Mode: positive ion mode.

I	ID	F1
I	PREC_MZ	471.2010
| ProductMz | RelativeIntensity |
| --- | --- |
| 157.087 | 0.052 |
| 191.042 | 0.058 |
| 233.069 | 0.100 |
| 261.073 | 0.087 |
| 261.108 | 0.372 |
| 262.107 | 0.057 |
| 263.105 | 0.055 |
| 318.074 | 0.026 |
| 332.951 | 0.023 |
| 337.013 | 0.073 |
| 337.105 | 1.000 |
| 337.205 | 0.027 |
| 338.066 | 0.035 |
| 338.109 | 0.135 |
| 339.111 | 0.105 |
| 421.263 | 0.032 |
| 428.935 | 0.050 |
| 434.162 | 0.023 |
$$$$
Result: Likely formula C24H32O8 ([M+Na]+, ion C24H32NaO8+). This scan alone may not settle the call. Retention 1.0 min.
Peak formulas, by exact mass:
339.111 = C16H19O8+ (C8H13Na lost)
337.105 = C18H18NaO5+ (C6H14O3 lost)
263.105 = C16H16NaO2+
261.108 = C13H18NaO4+
261.073 = C12H14NaO5+
157.087 = C8H13O3+

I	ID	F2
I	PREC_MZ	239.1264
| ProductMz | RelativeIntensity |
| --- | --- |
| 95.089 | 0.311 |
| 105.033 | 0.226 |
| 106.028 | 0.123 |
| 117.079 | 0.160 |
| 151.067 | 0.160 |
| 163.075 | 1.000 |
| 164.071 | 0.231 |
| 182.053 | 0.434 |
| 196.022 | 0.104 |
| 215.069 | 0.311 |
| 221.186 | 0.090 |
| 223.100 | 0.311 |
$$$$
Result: Ion formula probably C13H19O4+. This scan alone may not settle the call. Much of the strong signal is not assigned to this ion. Retention 1.4 min.

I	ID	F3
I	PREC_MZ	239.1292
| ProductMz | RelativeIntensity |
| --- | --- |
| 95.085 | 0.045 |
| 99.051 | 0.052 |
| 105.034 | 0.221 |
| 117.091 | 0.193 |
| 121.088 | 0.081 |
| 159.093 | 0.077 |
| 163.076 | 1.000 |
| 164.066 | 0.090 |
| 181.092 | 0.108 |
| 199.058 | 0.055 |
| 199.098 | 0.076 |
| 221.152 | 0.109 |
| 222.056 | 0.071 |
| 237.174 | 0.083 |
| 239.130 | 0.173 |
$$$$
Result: Likely formula C13H18O4 ([M+H]+, ion C13H19O4+). Class: Benzene and substituted derivatives. This scan alone may not settle the call. Retention 1.1 min.
Peak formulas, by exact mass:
239.130 = C13H19O4+ precursor
199.098 = C10H15O4+ (C3H4 lost)
163.076 = C10H11O2+ (C3H8O2 lost)
117.091 = C6H13O2+ (C7H6O2 lost)
105.034 = C7H5O+ (C6H14O3 lost)
95.085 = C7H11+ (C6H8O4 lost)

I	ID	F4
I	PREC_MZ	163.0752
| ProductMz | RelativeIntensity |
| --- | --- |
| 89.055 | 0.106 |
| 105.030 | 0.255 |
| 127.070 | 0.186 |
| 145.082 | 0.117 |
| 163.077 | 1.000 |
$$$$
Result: Ion formula C10H11O2+; adduct and structure open. This scan alone may not settle the call. Retention 0.9 min.

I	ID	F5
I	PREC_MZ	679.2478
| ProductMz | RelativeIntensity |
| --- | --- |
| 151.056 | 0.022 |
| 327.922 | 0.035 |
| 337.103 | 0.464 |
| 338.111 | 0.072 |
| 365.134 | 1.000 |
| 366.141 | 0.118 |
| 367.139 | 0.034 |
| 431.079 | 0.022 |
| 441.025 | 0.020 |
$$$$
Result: Ion formula probably C35H35N8O5S+. This scan alone may not settle the call. Retention 1.5 min.
Ranked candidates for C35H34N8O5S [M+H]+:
[C-]#[N+]C(=Cc1cc2c(s1)-c1ccc(N(C)CCOC(=O)NCc3ccc(COc4nc(N)nc5nc[nH]c45)cc3)cc1C2(C)C)C(=O)OC 0.17
COC(=O)C(C#N)=Cc1cc2c(s1)-c1ccc(N(C)CCOC(=O)NCc3ccc(COc4nc(N)nc5nc[nH]c45)cc3)cc1C2(C)C 0.08
not listed 0.75

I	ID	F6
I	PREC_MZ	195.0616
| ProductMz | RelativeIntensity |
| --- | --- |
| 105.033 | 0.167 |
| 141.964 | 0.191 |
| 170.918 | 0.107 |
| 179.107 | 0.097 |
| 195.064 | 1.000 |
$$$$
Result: Ion formula probably C8H12NaO4+. This scan alone may not settle the call. Retention 1.7 min.

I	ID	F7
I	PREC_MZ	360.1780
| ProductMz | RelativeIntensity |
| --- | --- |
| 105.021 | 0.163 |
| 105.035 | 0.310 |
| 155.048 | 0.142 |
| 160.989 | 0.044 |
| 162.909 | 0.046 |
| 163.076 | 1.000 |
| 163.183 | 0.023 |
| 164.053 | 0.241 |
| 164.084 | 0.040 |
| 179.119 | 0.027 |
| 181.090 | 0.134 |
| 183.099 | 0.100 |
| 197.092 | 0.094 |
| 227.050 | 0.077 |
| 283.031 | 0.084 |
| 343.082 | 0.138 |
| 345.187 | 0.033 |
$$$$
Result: Ion formula C20H26NO5+; adduct and structure open. This scan alone may not settle the call. Retention 1.5 min.
Ranked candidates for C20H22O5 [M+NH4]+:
Di(propylene glycol) dibenzoate, CC(COCC(C)OC(=O)c1ccccc1)OC(=O)c1ccccc1 0.29
not listed 0.71
Peak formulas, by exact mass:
163.076 = C10H11O2+ (C10H15NO3 lost)
155.048 = C11H7O+
105.035 = C7H5O+

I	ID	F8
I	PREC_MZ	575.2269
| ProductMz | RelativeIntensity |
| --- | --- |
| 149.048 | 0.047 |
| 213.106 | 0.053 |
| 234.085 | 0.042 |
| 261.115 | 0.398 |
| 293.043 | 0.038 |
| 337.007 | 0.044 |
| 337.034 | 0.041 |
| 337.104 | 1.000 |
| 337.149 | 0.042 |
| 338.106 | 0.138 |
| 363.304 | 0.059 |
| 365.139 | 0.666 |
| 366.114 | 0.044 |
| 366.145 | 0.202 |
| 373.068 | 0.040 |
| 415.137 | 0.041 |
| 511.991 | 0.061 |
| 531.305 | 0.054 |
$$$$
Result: Likely formula C31H36O9 ([M+Na]+, ion C31H36NaO9+). This scan alone may not settle the call. Retention 1.5 min.
Peak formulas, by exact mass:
261.115 = C15H17O4+

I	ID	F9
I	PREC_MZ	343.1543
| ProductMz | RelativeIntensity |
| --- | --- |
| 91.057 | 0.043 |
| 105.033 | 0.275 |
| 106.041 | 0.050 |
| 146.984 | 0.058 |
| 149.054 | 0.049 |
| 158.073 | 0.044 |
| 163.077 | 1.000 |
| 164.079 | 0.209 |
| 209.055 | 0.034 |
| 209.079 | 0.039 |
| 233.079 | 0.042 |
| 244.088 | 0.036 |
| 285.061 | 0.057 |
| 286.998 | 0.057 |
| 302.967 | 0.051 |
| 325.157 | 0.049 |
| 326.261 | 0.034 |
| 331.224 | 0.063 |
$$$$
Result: Likely Di(propylene glycol) dibenzoate, CC(COCC(C)OC(=O)c1ccccc1)OC(=O)c1ccccc1 (C20H22O5, [M+H]+). This scan alone may not settle the call. Retention 0.9 min.
Ranked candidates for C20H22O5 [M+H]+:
Di(propylene glycol) dibenzoate, CC(COCC(C)OC(=O)c1ccccc1)OC(=O)c1ccccc1 0.76
3-(3-benzoyloxypropoxy)propyl benzoate, O=C(OCCCOCCCOC(=O)c1ccccc1)c1ccccc1 0.06
2-(2-benzoyloxypropoxy)propyl benzoate, CC(COC(=O)c1ccccc1)OCC(C)OC(=O)c1ccccc1 0.05
not listed 0.13
Peak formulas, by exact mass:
233.079 = C13H13O4+ (C7H10O lost)
163.077 = C10H11O2+ (piece *CC(C)OC(=O)c1ccccc1)
105.033 = C7H5O+ benzoyl

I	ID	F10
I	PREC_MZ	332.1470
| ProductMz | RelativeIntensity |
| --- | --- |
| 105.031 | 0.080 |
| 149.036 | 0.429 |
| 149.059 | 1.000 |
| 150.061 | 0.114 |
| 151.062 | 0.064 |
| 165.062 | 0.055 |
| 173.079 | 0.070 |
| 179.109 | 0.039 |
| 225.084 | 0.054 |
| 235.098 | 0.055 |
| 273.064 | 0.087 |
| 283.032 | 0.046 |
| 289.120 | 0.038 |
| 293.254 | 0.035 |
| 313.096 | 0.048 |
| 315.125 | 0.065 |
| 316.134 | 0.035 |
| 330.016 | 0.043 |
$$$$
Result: Likely formula C18H18O5 ([M+NH4]+, ion C18H22NO5+). This scan alone may not settle the call. Retention 1.4 min.
Ranked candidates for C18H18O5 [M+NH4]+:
Diethylene glycol dibenzoate, O=C(OCCOCCOC(=O)c1ccccc1)c1ccccc1 0.32
not listed 0.68
Peak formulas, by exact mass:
315.125 = C18H19O5+ (NH3 lost)
235.098 = C13H15O4+ (C5H7NO lost)
149.059 = C9H9O2+ (C9H13NO3 lost)

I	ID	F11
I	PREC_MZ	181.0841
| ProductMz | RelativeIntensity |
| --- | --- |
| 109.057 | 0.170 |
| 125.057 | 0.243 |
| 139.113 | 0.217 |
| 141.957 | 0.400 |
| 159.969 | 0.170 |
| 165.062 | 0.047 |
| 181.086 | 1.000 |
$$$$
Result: Ion formula probably C10H13O3+. This scan alone may not settle the call. Retention 1.0 min.

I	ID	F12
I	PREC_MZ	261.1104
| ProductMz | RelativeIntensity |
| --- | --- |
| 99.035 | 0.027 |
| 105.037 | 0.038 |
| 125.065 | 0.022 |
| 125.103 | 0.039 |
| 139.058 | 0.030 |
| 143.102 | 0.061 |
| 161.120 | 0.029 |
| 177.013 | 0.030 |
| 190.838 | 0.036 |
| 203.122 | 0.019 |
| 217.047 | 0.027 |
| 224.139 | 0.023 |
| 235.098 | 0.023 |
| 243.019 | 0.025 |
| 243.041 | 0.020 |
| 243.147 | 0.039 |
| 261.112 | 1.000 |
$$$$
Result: Ion formula C13H18NaO4+; adduct and structure open. Another ion of the same compound would help confirm this. Retention 1.4 min.

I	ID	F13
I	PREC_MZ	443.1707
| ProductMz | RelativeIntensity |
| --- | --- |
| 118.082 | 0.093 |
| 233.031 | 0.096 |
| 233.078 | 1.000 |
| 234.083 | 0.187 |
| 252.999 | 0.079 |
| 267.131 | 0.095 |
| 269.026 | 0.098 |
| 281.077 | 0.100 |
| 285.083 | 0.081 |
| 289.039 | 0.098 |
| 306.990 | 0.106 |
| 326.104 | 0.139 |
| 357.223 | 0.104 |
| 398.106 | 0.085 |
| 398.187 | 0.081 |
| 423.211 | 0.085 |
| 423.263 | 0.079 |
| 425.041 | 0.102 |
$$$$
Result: Ion formula probably C22H28NaO8+. This scan alone may not settle the call. Retention 1.0 min.
Peak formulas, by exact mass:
281.077 = C15H14NaO4+ (C7H14O4 lost)
269.026 = C9H10NaO8+ (C13H18 lost)
233.078 = C11H14NaO4+
233.031 = C8H9O8+

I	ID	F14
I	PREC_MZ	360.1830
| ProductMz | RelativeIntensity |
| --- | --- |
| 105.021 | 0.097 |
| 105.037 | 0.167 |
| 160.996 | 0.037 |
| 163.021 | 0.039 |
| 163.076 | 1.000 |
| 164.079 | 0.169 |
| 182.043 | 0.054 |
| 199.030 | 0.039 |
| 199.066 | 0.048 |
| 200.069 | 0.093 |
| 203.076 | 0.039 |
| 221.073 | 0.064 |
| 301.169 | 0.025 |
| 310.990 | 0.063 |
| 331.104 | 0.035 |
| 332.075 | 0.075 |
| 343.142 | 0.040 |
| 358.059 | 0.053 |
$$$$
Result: [M+NH4]+ of C20H22O5; probably Di(propylene glycol) dibenzoate, CC(COCC(C)OC(=O)c1ccccc1)OC(=O)c1ccccc1 or a near isomer. Class: Benzene and substituted derivatives. This scan alone may not settle the call. Retention 1.6 min.
Ranked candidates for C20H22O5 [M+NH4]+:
Di(propylene glycol) dibenzoate, CC(COCC(C)OC(=O)c1ccccc1)OC(=O)c1ccccc1 0.42
2-(2-benzoyloxypropoxy)propyl benzoate, CC(COC(=O)c1ccccc1)OCC(C)OC(=O)c1ccccc1 0.17
2-(1-benzoyloxypropan-2-yloxy)propyl benzoate, CC(COC(=O)c1ccccc1)OC(C)COC(=O)c1ccccc1 0.09
3-(3-benzoyloxypropoxy)propyl benzoate, O=C(OCCCOCCCOC(=O)c1ccccc1)c1ccccc1 0.07
not listed 0.25
Peak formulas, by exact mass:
200.069 = C12H10NO2+ (C8H16O3 lost)
182.043 = C8H8NO4+ (C12H18O lost)
163.076 = C10H11O2+ (C10H15NO3 lost)

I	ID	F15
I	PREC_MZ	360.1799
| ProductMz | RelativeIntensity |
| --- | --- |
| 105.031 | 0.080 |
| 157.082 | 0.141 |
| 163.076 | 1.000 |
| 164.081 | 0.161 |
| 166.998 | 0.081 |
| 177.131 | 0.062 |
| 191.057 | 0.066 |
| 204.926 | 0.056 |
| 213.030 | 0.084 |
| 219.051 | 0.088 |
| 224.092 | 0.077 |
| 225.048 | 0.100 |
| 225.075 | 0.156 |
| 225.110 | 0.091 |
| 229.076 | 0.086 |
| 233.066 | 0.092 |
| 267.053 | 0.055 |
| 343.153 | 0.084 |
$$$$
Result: Tentatively Di(propylene glycol) dibenzoate, CC(COCC(C)OC(=O)c1ccccc1)OC(=O)c1ccccc1 or a related isomer (C20H22O5, [M+NH4]+). This scan alone may not settle the call. Retention 0.9 min.
Ranked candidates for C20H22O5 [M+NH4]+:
Di(propylene glycol) dibenzoate, CC(COCC(C)OC(=O)c1ccccc1)OC(=O)c1ccccc1 0.26
2-(2-benzoyloxypropoxy)propyl benzoate, CC(COC(=O)c1ccccc1)OCC(C)OC(=O)c1ccccc1 0.09
2-(1-benzoyloxypropan-2-yloxy)propyl benzoate, CC(COC(=O)c1ccccc1)OC(C)COC(=O)c1ccccc1 0.08
3-(3-benzoyloxypropoxy)propyl benzoate, O=C(OCCCOCCCOC(=O)c1ccccc1)c1ccccc1 0.06
not listed 0.51
Peak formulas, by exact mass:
343.153 = C20H23O5+ (NH3 lost)
225.110 = C12H17O4+ (C8H9NO lost)
225.075 = C11H13O5+ (C9H13N lost)
224.092 = C11H14NO4+ (C9H12O lost)
163.076 = C10H11O2+ (C10H15NO3 lost)

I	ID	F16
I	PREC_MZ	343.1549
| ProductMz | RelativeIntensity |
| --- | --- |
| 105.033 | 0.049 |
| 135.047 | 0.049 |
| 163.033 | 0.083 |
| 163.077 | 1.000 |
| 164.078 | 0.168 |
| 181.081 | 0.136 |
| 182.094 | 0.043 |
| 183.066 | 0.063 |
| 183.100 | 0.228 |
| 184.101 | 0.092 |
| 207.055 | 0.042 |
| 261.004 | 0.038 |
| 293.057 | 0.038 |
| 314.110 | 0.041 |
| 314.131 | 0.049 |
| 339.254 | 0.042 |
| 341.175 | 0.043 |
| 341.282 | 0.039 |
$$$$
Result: [M+H]+ of C20H22O5; best candidate, uncertain: Di(propylene glycol) dibenzoate, CC(COCC(C)OC(=O)c1ccccc1)OC(=O)c1ccccc1. Class: Benzene and substituted derivatives. Retention 1.6 min.
Ranked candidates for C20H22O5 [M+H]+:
Di(propylene glycol) dibenzoate, CC(COCC(C)OC(=O)c1ccccc1)OC(=O)c1ccccc1 0.54
2-(2-benzoyloxypropoxy)propyl benzoate, CC(COC(=O)c1ccccc1)OCC(C)OC(=O)c1ccccc1 0.20
3-(3-benzoyloxypropoxy)propyl benzoate, O=C(OCCCOCCCOC(=O)c1ccccc1)c1ccccc1 0.06
2-(1-benzoyloxypropan-2-yloxy)propyl benzoate, CC(COC(=O)c1ccccc1)OC(C)COC(=O)c1ccccc1 0.06
not listed 0.14
Peak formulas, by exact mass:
183.100 = C10H15O3+ (C10H8O2 lost)
183.066 = C9H11O4+ (C11H12O lost)
163.077 = C10H11O2+ (C10H12O3 lost)
105.033 = C7H5O+

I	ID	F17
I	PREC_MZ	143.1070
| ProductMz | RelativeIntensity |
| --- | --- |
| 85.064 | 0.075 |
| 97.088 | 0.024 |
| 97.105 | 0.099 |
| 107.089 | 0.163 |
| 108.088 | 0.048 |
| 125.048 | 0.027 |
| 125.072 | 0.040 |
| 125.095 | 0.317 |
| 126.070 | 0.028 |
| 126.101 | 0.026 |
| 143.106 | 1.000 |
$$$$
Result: Likely formula C8H14O2 ([M+H]+, ion C8H15O2+). This scan alone may not settle the call. Retention 1.4 min.
Ranked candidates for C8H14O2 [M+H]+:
gamma-Octanolactone, CCCCC1CCC(=O)O1 0.09
3,6-Octanedione, CCC(=O)CCC(=O)CC 0.04
6-methylheptane-2,5-dione, CC(=O)CCC(=O)C(C)C 0.03
3-methylheptane-2,6-dione, CC(=O)CCC(C)C(C)=O 0.03
2,5-Octanedione, CCCC(=O)CCC(C)=O 0.03
not listed 0.78
Peak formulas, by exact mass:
143.106 = C8H15O2+ precursor
125.095 = C8H13O+ (H2O lost)
85.064 = C5H9O+ (C3H6O lost)

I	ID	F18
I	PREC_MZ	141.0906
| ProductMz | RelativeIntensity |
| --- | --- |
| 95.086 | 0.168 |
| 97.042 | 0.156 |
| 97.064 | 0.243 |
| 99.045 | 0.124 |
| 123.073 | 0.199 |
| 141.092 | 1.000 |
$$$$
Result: Likely formula C8H12O2 ([M+H]+, ion C8H13O2+). Retention 1.6 min.
Ranked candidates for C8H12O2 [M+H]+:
9-methyl-1,4-dioxaspiro[4.4]non-8-ene, CC1=CCCC12OCCO2 0.04
4-butyl-2H-furan-5-one, CCCCC1=CCOC1=O 0.04
1-propan-2-yl-3-oxabicyclo[3.1.0]hexan-2-one, CC(C)C12CC1COC2=O 0.04
not listed 0.88
Peak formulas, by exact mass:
141.092 = C8H13O2+ precursor
99.045 = C5H7O2+ (C3H6 lost)
97.064 = C6H9O+ (C2H4O lost)
95.086 = C7H11+ (CH2O2 lost)

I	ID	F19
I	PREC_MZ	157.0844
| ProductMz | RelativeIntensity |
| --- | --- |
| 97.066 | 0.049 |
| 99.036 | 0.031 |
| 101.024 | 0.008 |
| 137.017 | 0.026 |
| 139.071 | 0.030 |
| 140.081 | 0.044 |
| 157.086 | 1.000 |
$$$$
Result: Ion formula C8H13O3+; adduct and structure open. This scan alone may not settle the call. Retention 0.9 min.

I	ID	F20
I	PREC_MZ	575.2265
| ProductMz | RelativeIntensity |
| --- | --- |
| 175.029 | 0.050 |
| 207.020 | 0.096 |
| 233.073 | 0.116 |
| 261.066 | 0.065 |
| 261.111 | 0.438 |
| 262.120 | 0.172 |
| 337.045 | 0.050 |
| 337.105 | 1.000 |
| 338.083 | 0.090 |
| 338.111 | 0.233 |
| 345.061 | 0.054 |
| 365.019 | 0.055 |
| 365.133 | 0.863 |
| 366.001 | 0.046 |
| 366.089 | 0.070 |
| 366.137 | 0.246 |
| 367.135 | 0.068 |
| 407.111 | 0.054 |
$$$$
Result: Likely formula C31H36O9 ([M+Na]+, ion C31H36NaO9+). Retention 1.0 min.
Peak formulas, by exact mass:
365.133 = C20H22NaO5+

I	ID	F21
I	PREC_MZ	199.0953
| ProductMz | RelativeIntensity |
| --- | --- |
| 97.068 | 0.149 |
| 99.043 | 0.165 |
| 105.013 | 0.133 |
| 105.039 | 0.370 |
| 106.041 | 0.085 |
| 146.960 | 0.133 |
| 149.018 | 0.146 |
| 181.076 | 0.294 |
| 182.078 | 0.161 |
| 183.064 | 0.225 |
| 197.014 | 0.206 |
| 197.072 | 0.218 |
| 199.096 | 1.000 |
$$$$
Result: Ion formula probably C10H15O4+. This scan alone may not settle the call. Much of the strong signal is not assigned to this ion. Retention 1.1 min.

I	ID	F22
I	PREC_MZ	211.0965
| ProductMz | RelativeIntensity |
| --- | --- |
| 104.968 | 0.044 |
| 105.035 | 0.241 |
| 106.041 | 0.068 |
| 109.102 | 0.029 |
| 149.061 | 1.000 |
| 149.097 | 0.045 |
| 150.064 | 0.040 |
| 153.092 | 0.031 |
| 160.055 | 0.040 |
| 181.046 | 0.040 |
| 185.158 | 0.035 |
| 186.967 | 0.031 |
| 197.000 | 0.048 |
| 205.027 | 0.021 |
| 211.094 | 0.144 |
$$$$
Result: Likely 2-(2-Hydroxyethoxy)ethyl benzoate, O=C(OCCOCCO)c1ccccc1 (C11H14O4, [M+H]+). Class: Benzene and substituted derivatives. Retention 1.7 min.
Ranked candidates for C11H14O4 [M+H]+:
2-(2-Hydroxyethoxy)ethyl benzoate, O=C(OCCOCCO)c1ccccc1 0.74
not listed 0.26
Peak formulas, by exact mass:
211.094 = C11H15O4+ precursor
149.097 = C10H13O+ (CH2O3 lost)
149.061 = C9H9O2+ (piece *CCOC(=O)c1ccccc1)
105.035 = C7H5O+ benzoyl

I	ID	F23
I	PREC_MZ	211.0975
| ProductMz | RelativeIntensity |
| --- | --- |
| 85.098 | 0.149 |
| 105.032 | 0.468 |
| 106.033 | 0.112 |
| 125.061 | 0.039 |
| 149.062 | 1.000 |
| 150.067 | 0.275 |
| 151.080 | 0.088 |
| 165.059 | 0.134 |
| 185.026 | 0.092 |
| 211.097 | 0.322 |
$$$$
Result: Ion formula C11H15O4+; adduct and structure open. This scan alone may not settle the call. Much of the strong signal is not assigned to this ion. Retention 1.3 min.

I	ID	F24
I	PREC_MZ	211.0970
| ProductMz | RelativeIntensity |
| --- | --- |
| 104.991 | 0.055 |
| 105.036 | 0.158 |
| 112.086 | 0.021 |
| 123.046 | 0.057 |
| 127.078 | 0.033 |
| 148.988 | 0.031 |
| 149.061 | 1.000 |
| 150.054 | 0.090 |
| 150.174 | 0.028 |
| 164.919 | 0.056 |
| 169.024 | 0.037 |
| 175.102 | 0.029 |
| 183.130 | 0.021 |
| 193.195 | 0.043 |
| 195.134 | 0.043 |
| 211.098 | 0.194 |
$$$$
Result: Likely 2-(2-Hydroxyethoxy)ethyl benzoate, O=C(OCCOCCO)c1ccccc1 (C11H14O4, [M+H]+). Class: Benzene and substituted derivatives. This scan alone may not settle the call. Retention 0.9 min.
Ranked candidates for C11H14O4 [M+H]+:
2-(2-Hydroxyethoxy)ethyl benzoate, O=C(OCCOCCO)c1ccccc1 0.76
not listed 0.24
Peak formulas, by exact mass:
211.098 = C11H15O4+ precursor
149.061 = C9H9O2+ (piece *CCOC(=O)c1ccccc1)
123.046 = C7H7O2+ (piece *OC(=O)c1ccccc1)

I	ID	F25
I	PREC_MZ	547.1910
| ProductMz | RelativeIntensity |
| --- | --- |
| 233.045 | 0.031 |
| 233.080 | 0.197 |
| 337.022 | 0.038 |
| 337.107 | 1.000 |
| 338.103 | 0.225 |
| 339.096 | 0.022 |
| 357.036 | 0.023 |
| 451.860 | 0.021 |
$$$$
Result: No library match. Candidate ion formulas, none certain: C26H31N2O11+, score 0.12. Retention 0.9 min.

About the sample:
Organism: Homo sapiens
Mass spectrometer: maXis
Preparation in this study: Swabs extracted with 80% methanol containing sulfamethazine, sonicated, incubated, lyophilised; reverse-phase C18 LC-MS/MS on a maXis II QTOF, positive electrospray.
Material: skin swab
Clinical group: deceased
Treatment: decomposition of donor body outdoors
Extract: 80% methanol
Method: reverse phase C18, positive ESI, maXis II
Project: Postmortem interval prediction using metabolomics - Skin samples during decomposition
